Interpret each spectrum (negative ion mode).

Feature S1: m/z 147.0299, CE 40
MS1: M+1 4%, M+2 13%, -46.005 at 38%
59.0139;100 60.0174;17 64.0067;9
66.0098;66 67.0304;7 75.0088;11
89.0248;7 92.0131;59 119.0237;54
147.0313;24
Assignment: Composition C5H7O5-; not identified further. This ion alone may not settle the call. RT 4.0 min.

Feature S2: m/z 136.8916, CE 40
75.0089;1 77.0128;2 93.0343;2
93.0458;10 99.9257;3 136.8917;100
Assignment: No confident match or formula. RT 4.0 min.

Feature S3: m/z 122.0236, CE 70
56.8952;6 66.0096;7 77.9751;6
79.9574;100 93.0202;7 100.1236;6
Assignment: Likely inorganic or metal-containing ion. The spectrum may be mixed. RT 4.0 min.

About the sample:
Mass spectrometer: Thermo Orbitrap Exploris 120
Run type: pooled QC
Sample: chromatography: HILIC; Premier ZHILIC column (2.1 × 100 mm, 1.7 μm); material: Colon
Data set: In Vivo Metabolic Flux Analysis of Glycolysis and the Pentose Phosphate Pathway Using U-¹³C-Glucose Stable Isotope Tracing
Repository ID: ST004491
